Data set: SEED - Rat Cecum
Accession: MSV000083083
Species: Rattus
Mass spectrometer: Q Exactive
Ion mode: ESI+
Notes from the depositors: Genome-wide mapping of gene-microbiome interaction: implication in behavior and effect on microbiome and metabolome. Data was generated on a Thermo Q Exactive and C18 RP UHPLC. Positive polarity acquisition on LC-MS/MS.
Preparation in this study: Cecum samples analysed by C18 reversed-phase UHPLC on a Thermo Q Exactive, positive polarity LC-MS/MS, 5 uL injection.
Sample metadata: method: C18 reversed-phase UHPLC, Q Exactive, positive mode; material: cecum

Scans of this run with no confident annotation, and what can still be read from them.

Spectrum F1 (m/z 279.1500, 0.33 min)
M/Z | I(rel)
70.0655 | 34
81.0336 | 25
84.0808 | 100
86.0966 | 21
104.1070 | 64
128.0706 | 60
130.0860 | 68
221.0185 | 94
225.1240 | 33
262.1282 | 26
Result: By mass alone: 130.0860 C6H12NO2+, 128.0706 C6H10NO2+, 104.1070 C5H14NO+, 86.0966 C5H12N+, 84.0808 C5H10N+, 81.0336 C5H5O+, 70.0655 C4H8N+. Formula: undetermined. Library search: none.

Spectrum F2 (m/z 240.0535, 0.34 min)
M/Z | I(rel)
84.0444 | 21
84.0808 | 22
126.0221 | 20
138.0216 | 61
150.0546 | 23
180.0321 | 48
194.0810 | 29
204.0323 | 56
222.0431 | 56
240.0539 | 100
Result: Best ion formula, uncertain: C7H14NO6S+. This spectrum alone may not be enough to confirm it.
Candidates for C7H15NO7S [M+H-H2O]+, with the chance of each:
- O=CC(O)C(O)C(O)CNCCS(=O)(=O)O (in silico): 14%
- none of these: 86%
Annotated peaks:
- 240.0539 = precursor
- 222.0431 = C7H12NO5S+ loss of H2O
- 204.0323 = C7H10NO4S+ loss of 2 H2O
- 180.0321 = C5H10NO4S+ loss of C2H4O2
- 138.0216 = C3H8NO3S+
- 126.0221 = C2H8NO3S+
- 84.0808 = C5H10N+
- 84.0444 = C4H6NO+

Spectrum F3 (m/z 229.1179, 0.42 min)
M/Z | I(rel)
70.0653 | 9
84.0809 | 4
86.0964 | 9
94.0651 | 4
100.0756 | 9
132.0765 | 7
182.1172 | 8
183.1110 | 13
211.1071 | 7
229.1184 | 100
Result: Ion formula C10H17N2O4+; adduct and structure open.
Annotated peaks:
- 229.1184 = precursor
- 211.1071 = C10H15N2O3+ loss of H2O
- 100.0756 = C5H10NO+
- 94.0651 = C6H8N+
- 86.0964 = C5H12N+
- 84.0809 = C5H10N+
- 70.0653 = C4H8N+

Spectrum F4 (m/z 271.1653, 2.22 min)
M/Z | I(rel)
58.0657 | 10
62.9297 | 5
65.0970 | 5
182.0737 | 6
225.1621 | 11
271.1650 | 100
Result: Best ion formula, uncertain: C13H23N2O4+. A better scan would help confirm this.

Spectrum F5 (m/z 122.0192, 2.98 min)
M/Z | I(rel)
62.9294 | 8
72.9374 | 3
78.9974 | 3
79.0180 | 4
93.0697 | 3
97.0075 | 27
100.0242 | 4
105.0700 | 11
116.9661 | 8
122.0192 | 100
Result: Formula: undetermined. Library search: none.

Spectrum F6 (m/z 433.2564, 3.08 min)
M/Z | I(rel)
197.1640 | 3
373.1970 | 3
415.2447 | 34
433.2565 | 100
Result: Ion formula C23H38NaO6+; adduct and structure open. A better scan would help confirm this.
Annotated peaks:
- 433.2565 = precursor
- 415.2447 = C23H36NaO5+ loss of H2O

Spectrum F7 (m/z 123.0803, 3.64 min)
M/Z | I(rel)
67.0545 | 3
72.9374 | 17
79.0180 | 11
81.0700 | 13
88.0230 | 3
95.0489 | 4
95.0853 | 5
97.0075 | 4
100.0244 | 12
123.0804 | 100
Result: Likely formula C8H10O ([M+H]+, ion C8H11O+).

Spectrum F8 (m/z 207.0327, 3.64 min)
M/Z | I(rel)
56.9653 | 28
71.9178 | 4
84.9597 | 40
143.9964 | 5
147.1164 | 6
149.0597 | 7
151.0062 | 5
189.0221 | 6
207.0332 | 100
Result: Reads as inorganic or metal-containing ion.

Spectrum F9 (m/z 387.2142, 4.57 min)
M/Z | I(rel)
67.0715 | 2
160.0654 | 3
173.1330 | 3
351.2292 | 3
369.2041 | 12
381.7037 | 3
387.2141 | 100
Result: Best ion formula, uncertain: C21H32NaO5+.
Annotated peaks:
- 387.2141 = precursor
- 369.2041 = C21H30NaO4+ loss of H2O
- 173.1330 = C13H17+

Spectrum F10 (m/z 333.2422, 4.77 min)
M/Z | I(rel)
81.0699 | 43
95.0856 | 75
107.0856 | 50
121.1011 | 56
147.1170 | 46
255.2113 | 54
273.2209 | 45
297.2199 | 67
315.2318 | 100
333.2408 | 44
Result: Likely formula C21H32O3 ([M+H]+, ion C21H33O3+).
Candidates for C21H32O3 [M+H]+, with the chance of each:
- Alfaxalone, CC(=O)C1CCC2C3CCC4CC(O)CCC4(C)C3C(=O)CC12C: 24%
- CC(=O)C1CCC2C3CCC4CCC(O)CC4(C)C3C(=O)CC12C: 6%
- CC(=O)C1CCC2C3CCC4CCCC(O)C4(C)C3C(=O)CC12C: 5%
- CC(=O)C1CCC2C3CCC4CC(O)C(=O)CC4(C)C3CCC12C: 5%
- CC(=O)C1CCC2(C)C(CCC3C4CCC(=O)OC4(C)CCC32)C1 (in silico): 3%
- none of these: 57%
Annotated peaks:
- 333.2408 = precursor
- 315.2318 = C21H31O2+ loss of H2O
- 273.2209 = C19H29O+ loss of C2H4O2
- 255.2113 = C19H27+ loss of C2H6O3
- 147.1170 = C11H15+
- 121.1011 = C9H13+
- 107.0856 = C8H11+
- 95.0856 = C7H11+
- 81.0699 = C6H9+

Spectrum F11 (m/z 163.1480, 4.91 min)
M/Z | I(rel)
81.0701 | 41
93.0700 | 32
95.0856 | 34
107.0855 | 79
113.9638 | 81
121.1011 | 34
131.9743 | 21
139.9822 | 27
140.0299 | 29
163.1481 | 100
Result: Ion formula C12H19+; adduct and structure open.
Annotated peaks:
- 163.1481 = precursor
- 121.1011 = C9H13+ loss of C3H6
- 107.0855 = C8H11+ loss of C4H8
- 95.0856 = C7H11+ loss of C5H8
- 93.0700 = C7H9+ loss of C5H10
- 81.0701 = C6H9+ loss of C6H10

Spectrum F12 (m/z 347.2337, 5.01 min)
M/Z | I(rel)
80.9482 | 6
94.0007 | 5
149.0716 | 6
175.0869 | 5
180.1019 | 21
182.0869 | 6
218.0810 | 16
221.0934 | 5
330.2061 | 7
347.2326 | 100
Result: Likely formula C20H30N2O3 ([M+H]+, ion C20H31N2O3+). A better scan would help confirm this.
Annotated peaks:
- 347.2326 = precursor
- 330.2061 = C20H28NO3+ loss of NH3
- 218.0810 = C12H12NO3+
- 180.1019 = C10H14NO2+
- 175.0869 = C10H11N2O+
- 149.0716 = C8H9N2O+

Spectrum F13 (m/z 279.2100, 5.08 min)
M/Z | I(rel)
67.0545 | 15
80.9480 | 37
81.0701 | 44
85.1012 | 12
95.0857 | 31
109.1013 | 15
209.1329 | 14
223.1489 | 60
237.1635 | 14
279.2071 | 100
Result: Neutral losses: C3H6 to 237.1635. By mass alone: 109.1013 C8H13+, 95.0857 C7H11+, 85.1012 C6H13+, 81.0701 C6H9+, 67.0545 C5H7+. Formula: undetermined. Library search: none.

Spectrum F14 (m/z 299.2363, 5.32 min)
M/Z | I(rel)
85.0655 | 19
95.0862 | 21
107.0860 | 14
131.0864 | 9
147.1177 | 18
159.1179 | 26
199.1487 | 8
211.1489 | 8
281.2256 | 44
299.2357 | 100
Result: Tentatively pregnenolone, CC(=O)C1CCC2C3CC=C4CC(O)CCC4(C)C3CCC12C (C21H32O2, [M+H-H2O]+). Likely class: Steroids and steroid derivatives.
Candidates, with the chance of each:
- pregnenolone, CC(=O)C1CCC2C3CC=C4CC(O)CCC4(C)C3CCC12C as [M+H-H2O]+: 67%
- CC(=O)C1CCC2C3C=CC4=CCCCC4(C)C3CCC12C as [M+H]+: 16%
- none of these: 17%
Annotated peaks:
- 299.2357 = precursor
- 281.2256 = C21H29+ loss of H2O
- 211.1489 = C16H19+ loss of C5H12O
- 199.1487 = C15H19+
- 147.1177 = C11H15+
- 131.0864 = C10H11+
- 107.0860 = C8H11+
- 95.0862 = C7H11+
- 85.0655 = C5H9O+

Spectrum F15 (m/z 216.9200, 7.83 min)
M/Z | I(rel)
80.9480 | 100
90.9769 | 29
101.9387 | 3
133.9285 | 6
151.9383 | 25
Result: Reads as inorganic or metal-containing ion.

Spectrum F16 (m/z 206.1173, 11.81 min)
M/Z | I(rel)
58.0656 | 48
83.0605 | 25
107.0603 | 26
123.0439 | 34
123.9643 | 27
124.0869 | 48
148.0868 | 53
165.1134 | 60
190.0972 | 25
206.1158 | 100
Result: By mass alone: 165.1134 C8H13N4+, 148.0868 C8H10N3+, 123.0439 C7H7O2+, 83.0605 C4H7N2+, 58.0656 C3H8N+. Formula: undetermined. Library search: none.

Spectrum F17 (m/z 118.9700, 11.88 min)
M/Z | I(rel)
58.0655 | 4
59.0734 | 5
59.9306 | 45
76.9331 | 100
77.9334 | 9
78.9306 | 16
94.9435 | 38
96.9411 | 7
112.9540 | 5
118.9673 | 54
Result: Reads as inorganic or metal-containing ion.
